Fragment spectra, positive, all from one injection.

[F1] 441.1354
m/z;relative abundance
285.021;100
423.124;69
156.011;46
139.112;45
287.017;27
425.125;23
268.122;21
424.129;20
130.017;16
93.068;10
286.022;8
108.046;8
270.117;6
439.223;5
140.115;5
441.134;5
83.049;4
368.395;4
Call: Best ion formula, uncertain: C19H26ClN4O4S+. Retention time: 4.2 min.
Peak assignments: m/z 83.049 C5H7O+; m/z 130.017 C4H5ClN3+; m/z 139.112 C9H15O+; m/z 156.011 C6H6NO2S+; m/z 268.122 C15H21ClO2+•; m/z 285.021 C12H12ClNO3S+•; m/z 423.124 C19H24ClN4O3S+ (H2O lost); m/z 441.134 C19H26ClN4O4S+ precursor

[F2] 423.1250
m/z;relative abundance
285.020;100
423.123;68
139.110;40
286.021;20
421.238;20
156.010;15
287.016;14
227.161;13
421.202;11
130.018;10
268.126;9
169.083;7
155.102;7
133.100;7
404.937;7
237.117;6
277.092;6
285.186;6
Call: Fragments with one fitting formula: 133.100 C10H13+. Retention time: 4.2 min.

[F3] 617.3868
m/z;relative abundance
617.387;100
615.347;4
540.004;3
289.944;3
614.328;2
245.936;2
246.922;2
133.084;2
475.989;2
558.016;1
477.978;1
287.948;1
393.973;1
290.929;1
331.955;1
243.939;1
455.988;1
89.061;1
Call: Best ion formula, uncertain: C30H58NaO11+. This scan alone may not settle the call. Retention time: 4.3 min.

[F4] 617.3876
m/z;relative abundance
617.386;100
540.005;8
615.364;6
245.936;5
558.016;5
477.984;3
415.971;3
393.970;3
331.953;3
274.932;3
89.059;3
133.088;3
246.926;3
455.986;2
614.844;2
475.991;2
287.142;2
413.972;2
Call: Best ion formula, uncertain: C30H58NaO11+. This scan alone may not settle the call. Retention time: 4.3 min.

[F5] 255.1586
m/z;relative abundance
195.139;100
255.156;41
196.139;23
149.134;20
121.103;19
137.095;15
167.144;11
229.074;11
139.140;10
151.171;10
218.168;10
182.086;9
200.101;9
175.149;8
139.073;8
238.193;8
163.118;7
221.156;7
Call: Best ion formula, uncertain: C14H23O4+. Retention time: 4.3 min.

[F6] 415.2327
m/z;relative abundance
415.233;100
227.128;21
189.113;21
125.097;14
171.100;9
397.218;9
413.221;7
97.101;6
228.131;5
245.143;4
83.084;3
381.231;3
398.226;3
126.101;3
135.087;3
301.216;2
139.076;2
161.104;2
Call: Composition C21H35O8+; not identified further. Another ion of the same compound would help confirm this. Retention time: 4.2 min.

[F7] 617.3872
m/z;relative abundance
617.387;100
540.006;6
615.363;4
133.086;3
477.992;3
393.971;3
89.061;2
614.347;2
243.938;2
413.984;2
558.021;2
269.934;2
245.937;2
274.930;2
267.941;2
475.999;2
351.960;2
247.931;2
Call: Best ion formula, uncertain: C30H58NaO11+. This scan alone may not settle the call. Retention time: 4.3 min.

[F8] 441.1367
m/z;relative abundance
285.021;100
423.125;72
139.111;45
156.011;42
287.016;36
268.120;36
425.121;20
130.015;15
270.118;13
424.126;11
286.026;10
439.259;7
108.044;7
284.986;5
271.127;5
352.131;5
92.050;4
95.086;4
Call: Best ion formula, uncertain: C19H26ClN4O4S+. Retention time: 4.2 min.
Peak assignments: m/z 92.050 C6H6N+; m/z 95.086 C7H11+; m/z 108.044 C6H6NO+; m/z 139.111 C9H15O+; m/z 156.011 C6H6NO2S+; m/z 268.120 C13H19ClN3O+ (C6H7NO3S lost); m/z 271.127 C15H24ClS+ (C4H2N4O4 lost); m/z 285.021 C10H10ClN4O2S+ (C9H16O2 lost); m/z 423.125 C19H24ClN4O3S+ (H2O lost)
